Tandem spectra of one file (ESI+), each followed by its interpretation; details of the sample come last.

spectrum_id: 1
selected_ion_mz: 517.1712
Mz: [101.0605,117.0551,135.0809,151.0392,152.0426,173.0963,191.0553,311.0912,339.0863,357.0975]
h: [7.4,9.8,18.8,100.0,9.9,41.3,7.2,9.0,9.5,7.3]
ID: Tentative composition C26H29O11+. Estimated probability 0.77. RT = 460 s.
Annotated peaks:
  357.0975 C19H17O7+
  339.0863 C19H15O6+
  311.0912 C18H15O5+
  191.0553 C7H11O6+
  173.0963 C12H13O+
  151.0392 C8H7O3+
  135.0809 C9H11O+
  117.0551 C5H9O3+
  101.0605 C5H9O2+

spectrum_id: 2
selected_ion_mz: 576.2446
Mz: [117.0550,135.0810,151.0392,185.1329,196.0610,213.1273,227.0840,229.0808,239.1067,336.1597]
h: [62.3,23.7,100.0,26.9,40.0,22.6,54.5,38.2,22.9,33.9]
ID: Likely formula C29H37NO11 ([M+H]+, ion C29H38NO11+). Estimated probability 0.81. RT = 431 s.
Annotated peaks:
  336.1597 C21H22NO3+
  239.1067 C16H15O2+
  213.1273 C15H17O+
  196.0610 C9H10NO4+
  185.1329 C14H17+
  151.0392 C8H7O3+
  135.0810 C9H11O+
  117.0550 C5H9O3+

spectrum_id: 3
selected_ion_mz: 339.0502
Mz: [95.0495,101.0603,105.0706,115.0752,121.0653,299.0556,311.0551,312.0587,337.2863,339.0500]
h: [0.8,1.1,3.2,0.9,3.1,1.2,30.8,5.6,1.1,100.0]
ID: Fragments with one fitting formula: 121.0653 C8H9O+, 105.0706 C8H9+. Ranked ion formulas (unconfirmed): C18H11O7+ (82% of fragment height). If right, neutral C18H10O7, [M+H]+. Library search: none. RT = 458 s

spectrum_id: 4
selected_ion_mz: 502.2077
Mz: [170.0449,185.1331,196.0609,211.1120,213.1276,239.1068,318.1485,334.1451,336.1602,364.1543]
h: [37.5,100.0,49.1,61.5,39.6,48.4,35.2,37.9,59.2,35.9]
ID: Ranked ion formulas (unconfirmed): C26H32NO9+ (92% of fragment height). Under C26H32NO9+: fragment formulas: 364.1543 C22H22NO4+, 336.1602 C21H22NO3+, 334.1451 C21H20NO3+, 239.1068 C16H15O2+, 213.1276 C15H17O+, 211.1120 C15H15O+, 196.0609 C9H10NO4+, 185.1331 C14H17+, 170.0449 C7H8NO4+. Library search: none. RT = 431 s

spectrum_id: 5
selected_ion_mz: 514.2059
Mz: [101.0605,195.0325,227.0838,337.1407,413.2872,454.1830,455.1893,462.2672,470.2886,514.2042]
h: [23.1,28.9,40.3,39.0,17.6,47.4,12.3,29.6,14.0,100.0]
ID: Fragments with one fitting formula: 101.0605 C5H9O2+. Formula: undetermined. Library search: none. RT = 452 s

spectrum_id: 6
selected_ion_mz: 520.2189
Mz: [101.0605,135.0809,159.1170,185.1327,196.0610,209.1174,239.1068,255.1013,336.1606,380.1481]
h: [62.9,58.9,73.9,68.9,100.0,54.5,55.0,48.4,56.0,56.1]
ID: Fragments with one fitting formula: 159.1170 C12H15+, 135.0809 C9H11O+, 101.0605 C5H9O2+. Ranked ion formulas (unconfirmed): C26H34NO10+ (95% of fragment height). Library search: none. RT = 431 s

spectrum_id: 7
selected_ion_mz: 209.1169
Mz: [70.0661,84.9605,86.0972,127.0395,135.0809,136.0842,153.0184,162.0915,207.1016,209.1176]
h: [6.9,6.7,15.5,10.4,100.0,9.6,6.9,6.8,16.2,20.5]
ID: Fragments with one fitting formula: 135.0809 C9H11O+, 127.0395 C6H7O3+, 86.0972 C5H12N+. Formula: undetermined. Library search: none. RT = 454 s

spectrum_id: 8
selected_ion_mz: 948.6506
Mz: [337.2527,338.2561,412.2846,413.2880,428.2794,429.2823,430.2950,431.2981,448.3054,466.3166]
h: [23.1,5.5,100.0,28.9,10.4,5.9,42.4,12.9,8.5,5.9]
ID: [2M+NH4]+ of C26H43NO6, probably glycocholic acid, CC(CCC(=O)NCC(=O)O)C1CCC2C3C(O)CC4CC(O)CCC4(C)C3CC(O)C12C. Another ion of the same compound would help confirm this. Estimated probability 0.82. RT = 444 s.
Annotated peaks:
  466.3166 C26H44NO6+
  430.2950 C26H40NO4+
  428.2794 C26H38NO4+
  412.2846 C26H38NO3+

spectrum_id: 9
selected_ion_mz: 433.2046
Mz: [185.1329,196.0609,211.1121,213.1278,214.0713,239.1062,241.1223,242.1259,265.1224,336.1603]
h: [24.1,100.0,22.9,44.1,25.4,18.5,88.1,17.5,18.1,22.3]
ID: Likely calcium adduct ion: CaC14H37N2O10+. Estimated probability 0.54. RT = 457 s

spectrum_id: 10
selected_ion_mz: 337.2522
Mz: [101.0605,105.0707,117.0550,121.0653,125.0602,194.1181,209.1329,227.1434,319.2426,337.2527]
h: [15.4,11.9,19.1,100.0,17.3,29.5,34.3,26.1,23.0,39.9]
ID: Tentative composition C24H33O+. May be an in-source fragment. Estimated probability 0.68. RT = 445 s.
Annotated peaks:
  337.2527 precursor
  319.2426 C24H31+
  227.1434 C16H19O+
  209.1329 C16H17+
  121.0653 C8H9O+
  105.0707 C8H9+

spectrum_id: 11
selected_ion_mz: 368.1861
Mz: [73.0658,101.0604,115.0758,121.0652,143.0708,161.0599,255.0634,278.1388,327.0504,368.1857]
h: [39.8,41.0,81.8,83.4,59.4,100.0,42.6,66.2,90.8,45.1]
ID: Tentative composition C22H26NO4+. Estimated probability 0.58. RT = 433 s.
Annotated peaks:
  368.1857 precursor
  278.1388 C15H20NO4+
  161.0599 C10H9O2+
  143.0708 C7H11O3+
  121.0652 C8H9O+
  115.0758 C6H11O2+
  101.0604 C5H9O2+
  73.0658 C4H9O+

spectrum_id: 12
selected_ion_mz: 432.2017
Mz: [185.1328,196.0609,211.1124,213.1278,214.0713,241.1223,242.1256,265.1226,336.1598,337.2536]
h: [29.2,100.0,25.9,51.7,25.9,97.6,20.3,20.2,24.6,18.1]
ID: Likely calcium adduct ion: CaC17H34N3O7+. Estimated probability 0.57. RT = 457 s

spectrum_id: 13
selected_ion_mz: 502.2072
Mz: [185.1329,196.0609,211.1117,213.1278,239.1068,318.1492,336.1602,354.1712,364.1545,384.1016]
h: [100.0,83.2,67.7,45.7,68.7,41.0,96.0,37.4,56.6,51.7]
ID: Tentative composition C26H32NO9+. Another ion of the same compound would help confirm this. Estimated probability 0.75. RT = 452 s.
Annotated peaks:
  384.1016 C24H16O5+•
  364.1545 C22H22NO4+
  354.1712 C21H24NO4+
  336.1602 C21H22NO3+
  318.1492 C21H20NO2+
  239.1068 C16H15O2+
  213.1278 C15H17O+
  211.1117 C15H15O+
  196.0609 C9H10NO4+
  185.1329 C14H17+

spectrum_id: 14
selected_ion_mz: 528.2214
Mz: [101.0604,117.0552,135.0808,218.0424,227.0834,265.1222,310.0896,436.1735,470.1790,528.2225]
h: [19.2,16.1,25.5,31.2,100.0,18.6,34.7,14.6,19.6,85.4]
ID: Likely formula C26H35NO9 ([M+Na]+, ion C26H35NNaO9+). Another ion of the same compound would help confirm this. Estimated probability 0.87. RT = 433 s.
Annotated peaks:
  528.2225 precursor
  470.1790 C23H29NNaO8+
  436.1735 C23H27NNaO6+
  310.0896 C12H17NNaO7+
  265.1222 C18H17O2+
  218.0424 C9H9NNaO4+
  135.0808 C9H11O+
  117.0552 C5H9O3+
  101.0604 C5H9O2+

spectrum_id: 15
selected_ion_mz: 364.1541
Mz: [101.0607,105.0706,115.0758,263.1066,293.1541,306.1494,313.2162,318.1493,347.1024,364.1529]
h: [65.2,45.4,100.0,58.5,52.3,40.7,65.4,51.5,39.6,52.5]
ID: Losses from the precursor: CH2O2 to 318.1493. Fragments with one fitting formula: 115.0758 C6H11O2+, 105.0706 C8H9+, 101.0607 C5H9O2+. Formula: undetermined. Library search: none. RT = 448 s

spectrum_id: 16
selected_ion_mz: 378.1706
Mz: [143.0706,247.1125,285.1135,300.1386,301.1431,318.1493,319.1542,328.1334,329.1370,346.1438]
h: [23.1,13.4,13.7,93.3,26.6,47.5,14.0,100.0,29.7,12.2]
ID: Tentative composition C23H24NO4+. Estimated probability 0.82. RT = 431 s.
Annotated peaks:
  346.1438 C22H20NO3+
  328.1334 C22H18NO2+
  318.1493 C21H20NO2+
  300.1386 C21H18NO+
  285.1135 C17H17O4+
  247.1125 C18H15O+
  143.0706 C7H11O3+

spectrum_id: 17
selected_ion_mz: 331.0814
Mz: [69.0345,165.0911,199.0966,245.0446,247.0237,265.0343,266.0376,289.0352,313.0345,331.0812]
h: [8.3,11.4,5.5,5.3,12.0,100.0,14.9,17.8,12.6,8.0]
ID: Tentative composition C17H15O7+. This scan alone may not settle the call. Estimated probability 0.75. RT = 457 s.
Annotated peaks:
  331.0812 precursor
  289.0352 C14H9O7+
  265.0343 C12H9O7+
  247.0237 C12H7O6+
  245.0446 C13H9O5+
  69.0345 C4H5O+

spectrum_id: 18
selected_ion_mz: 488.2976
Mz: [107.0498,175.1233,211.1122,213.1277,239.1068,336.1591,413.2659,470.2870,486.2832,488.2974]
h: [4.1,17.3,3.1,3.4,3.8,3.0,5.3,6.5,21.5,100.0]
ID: The ion is C26H43NNaO6+. RT = 444 s

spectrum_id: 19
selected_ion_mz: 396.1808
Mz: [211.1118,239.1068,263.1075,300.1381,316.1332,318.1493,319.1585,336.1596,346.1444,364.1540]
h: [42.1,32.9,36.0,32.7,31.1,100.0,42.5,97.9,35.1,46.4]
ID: Likely formula C23H25NO5 ([M+H]+, ion C23H26NO5+). Estimated probability 0.81. RT = 460 s.
Annotated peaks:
  346.1444 C22H20NO3+
  336.1596 C21H22NO3+
  319.1585 C21H21NO2+•
  318.1493 C21H20NO2+
  316.1332 C21H18NO2+
  300.1381 C21H18NO+
  263.1075 C18H15O2+
  239.1068 C16H15O2+
  211.1118 C15H15O+

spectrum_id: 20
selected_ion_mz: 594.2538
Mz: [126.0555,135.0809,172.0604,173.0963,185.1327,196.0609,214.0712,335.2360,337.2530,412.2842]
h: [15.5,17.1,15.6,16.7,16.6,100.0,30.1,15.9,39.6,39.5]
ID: Likely formula C29H39NO12 ([M+H]+, ion C29H40NO12+). Estimated probability 0.89. RT = 446 s.
Annotated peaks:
  337.2530 C24H33O+
  214.0712 C9H12NO5+
  196.0609 C9H10NO4+
  185.1327 C14H17+
  173.0963 C12H13O+
  172.0604 C7H10NO4+
  135.0809 C9H11O+
  126.0555 C6H8NO2+

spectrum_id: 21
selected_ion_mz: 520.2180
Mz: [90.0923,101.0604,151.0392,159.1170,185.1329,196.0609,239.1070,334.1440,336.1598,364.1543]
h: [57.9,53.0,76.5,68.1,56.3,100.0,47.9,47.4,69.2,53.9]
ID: Likely formula C26H33NO10 ([M+H]+, ion C26H34NO10+). Estimated probability 0.74. RT = 457 s.
Annotated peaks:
  364.1543 C19H24O7+•
  336.1598 C21H22NO3+
  239.1070 C16H15O2+
  196.0609 C9H10NO4+
  185.1329 C14H17+
  159.1170 C12H15+
  151.0392 C8H7O3+
  101.0604 C5H9O2+
  90.0923 C4H12NO+

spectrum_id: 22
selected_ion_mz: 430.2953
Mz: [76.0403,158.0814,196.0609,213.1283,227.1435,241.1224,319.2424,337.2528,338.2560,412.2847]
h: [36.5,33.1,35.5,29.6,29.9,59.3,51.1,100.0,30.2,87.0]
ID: Likely glycocholic acid, CC(CCC(=O)NCC(=O)O)C1CCC2C3C(O)CC4CC(O)CCC4(C)C3CC(O)C12C or a close isomer (C26H43NO6, [M+H-2H2O]+). Likely class: Steroids and steroid derivatives. Estimated probability 0.79. RT = 454 s.
Annotated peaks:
  412.2847 C26H38NO3+
  337.2528 C24H33O+
  319.2424 C24H31+
  241.1224 C16H17O2+
  227.1435 C16H19O+
  213.1283 C15H17O+
  196.0609 C9H10NO4+
  158.0814 C7H12NO3+
  76.0403 C2H6NO2+
Ranked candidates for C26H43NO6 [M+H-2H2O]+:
  glycocholic acid, CC(CCC(=O)NCC(=O)O)C1CCC2C3C(O)CC4CC(O)CCC4(C)C3CC(O)C12C 0.37
  CC(CCC(=O)NCC(=O)O)C1CCC2C3(O)CCC4CC(O)CCC4(C)C3CC(O)C12C 0.05
  something else 0.58

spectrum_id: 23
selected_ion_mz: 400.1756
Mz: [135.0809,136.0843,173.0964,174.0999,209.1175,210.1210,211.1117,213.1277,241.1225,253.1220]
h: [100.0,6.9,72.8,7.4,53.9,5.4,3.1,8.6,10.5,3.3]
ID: Tentative composition C22H26NO6+. This scan alone may not settle the call. Estimated probability 0.77. RT = 460 s.
Annotated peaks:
  241.1225 C16H17O2+
  213.1277 C15H17O+
  209.1175 C12H17O3+
  173.0964 C12H13O+
  135.0809 C9H11O+

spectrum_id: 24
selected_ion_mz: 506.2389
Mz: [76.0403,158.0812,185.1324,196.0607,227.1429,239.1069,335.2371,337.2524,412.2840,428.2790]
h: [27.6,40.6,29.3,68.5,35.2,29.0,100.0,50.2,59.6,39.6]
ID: Likely formula C26H35NO9 ([M+H]+, ion C26H36NO9+). Estimated probability 0.79. RT = 460 s.
Annotated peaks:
  337.2524 C24H33O+
  335.2371 C24H31O+
  239.1069 C16H15O2+
  196.0607 C9H10NO4+
  185.1324 C14H17+
  158.0812 C7H12NO3+
  76.0403 C2H6NO2+

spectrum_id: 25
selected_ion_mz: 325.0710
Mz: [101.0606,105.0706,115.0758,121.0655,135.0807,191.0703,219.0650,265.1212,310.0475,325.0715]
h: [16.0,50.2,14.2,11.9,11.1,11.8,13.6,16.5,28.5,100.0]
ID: Fragments with one fitting formula: 121.0655 C8H9O+, 115.0758 C6H11O2+, 105.0706 C8H9+, 101.0606 C5H9O2+. Formula: undetermined. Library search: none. RT = 431 s

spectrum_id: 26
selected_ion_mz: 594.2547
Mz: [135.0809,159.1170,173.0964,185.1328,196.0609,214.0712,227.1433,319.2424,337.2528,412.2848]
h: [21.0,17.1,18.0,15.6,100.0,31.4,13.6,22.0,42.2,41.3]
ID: Likely formula C29H39NO12 ([M+H]+, ion C29H40NO12+). Estimated probability 0.89. RT = 458 s.
Annotated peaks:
  337.2528 C24H33O+
  319.2424 C24H31+
  227.1433 C16H19O+
  214.0712 C9H12NO5+
  196.0609 C9H10NO4+
  185.1328 C14H17+
  173.0964 C12H13O+
  159.1170 C12H15+
  135.0809 C9H11O+

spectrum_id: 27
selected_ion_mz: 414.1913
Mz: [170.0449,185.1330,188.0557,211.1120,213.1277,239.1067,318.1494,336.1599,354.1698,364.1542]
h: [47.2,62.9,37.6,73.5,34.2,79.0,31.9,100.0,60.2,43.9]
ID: Likely formula C23H27NO6 ([M+H]+, ion C23H28NO6+). Estimated probability 0.89. RT = 460 s.
Annotated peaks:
  364.1542 C22H22NO4+
  354.1698 C21H24NO4+
  336.1599 C21H22NO3+
  318.1494 C21H20NO2+
  239.1067 C16H15O2+
  213.1277 C15H17O+
  211.1120 C15H15O+
  188.0557 C7H10NO5+
  185.1330 C14H17+
  170.0449 C7H8NO4+

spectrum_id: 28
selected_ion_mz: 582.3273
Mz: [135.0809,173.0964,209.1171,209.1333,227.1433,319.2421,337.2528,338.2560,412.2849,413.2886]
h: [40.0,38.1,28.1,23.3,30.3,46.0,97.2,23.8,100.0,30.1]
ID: Fragments with one fitting formula: 135.0809 C9H11O+. Formula: undetermined. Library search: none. RT = 454 s

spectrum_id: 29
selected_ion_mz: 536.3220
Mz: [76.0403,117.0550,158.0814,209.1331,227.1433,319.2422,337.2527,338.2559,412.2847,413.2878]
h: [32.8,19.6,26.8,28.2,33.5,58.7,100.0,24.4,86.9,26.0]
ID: Fragments with one fitting formula: 117.0550 C5H9O3+, 76.0403 C2H6NO2+. Formula: undetermined. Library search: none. RT = 456 s

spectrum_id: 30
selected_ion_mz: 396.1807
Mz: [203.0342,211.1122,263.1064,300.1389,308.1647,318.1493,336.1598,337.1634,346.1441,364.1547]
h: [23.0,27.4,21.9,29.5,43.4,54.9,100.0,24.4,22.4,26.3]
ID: Likely formula C23H25NO5 ([M+H]+, ion C23H26NO5+). Estimated probability 0.79. RT = 449 s.
Annotated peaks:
  364.1547 C22H22NO4+
  346.1441 C22H20NO3+
  336.1598 C21H22NO3+
  318.1493 C21H20NO2+
  308.1647 C20H22NO2+
  300.1389 C21H18NO+
  211.1122 C15H15O+
  203.0342 C11H7O4+

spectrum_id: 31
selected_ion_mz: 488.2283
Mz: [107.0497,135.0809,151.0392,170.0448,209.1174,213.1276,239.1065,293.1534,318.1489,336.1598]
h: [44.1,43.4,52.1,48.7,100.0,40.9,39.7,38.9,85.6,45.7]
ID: Tentative composition C26H34NO8+. Another ion of the same compound would help confirm this. Estimated probability 0.74. RT = 459 s.
Annotated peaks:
  336.1598 C21H22NO3+
  293.1534 C20H21O2+
  239.1065 C16H15O2+
  213.1276 C15H17O+
  209.1174 C12H17O3+
  170.0448 C7H8NO4+
  151.0392 C8H7O3+
  135.0809 C9H11O+
  107.0497 C7H7O+

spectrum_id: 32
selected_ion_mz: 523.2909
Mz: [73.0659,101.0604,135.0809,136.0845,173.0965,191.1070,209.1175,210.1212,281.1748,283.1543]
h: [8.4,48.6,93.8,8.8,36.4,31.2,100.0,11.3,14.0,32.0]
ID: Fragments with one fitting formula: 135.0809 C9H11O+, 101.0604 C5H9O2+. Ranked ion formulas (unconfirmed): C29H39N4O5+ (88% of fragment height). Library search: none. RT = 430 s

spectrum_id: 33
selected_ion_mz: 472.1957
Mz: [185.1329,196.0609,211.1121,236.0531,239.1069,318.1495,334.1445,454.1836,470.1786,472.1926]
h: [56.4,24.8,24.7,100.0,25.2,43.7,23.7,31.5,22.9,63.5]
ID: Tentative composition C25H30NO8+. This scan alone may not settle the call. Estimated probability 0.77. RT = 457 s.
Annotated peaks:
  334.1445 C21H20NO3+
  318.1495 C21H20NO2+
  239.1069 C16H15O2+
  211.1121 C15H15O+
  196.0609 C9H10NO4+
  185.1329 C14H17+

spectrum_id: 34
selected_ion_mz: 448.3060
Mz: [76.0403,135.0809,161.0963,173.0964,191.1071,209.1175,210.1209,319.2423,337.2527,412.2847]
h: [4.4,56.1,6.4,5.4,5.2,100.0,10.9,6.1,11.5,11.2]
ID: Likely glycocholic acid, CC(CCC(=O)NCC(=O)O)C1CCC2C3C(O)CC4CC(O)CCC4(C)C3CC(O)C12C or a close isomer (C26H43NO6, [M+H-H2O]+). Estimated probability 0.72. RT = 451 s.
Annotated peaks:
  412.2847 C26H38NO3+
  337.2527 C24H33O+
  319.2423 C24H31+
  209.1175 C12H17O3+
  191.1071 C12H15O2+
  173.0964 C12H13O+
  161.0963 C11H13O+
  135.0809 C9H11O+
  76.0403 C2H6NO2+

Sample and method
Sample origin: Fusarium fujikuroi
Instrument: Q Exactive
Material: culture extract
Treatment: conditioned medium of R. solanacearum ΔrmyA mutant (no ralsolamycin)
Medium: low-nitrogen ICI medium (6 mM NH4NO3)
Title: Fusarium
Tags: Co-Culture 10% ICI 100% ICI
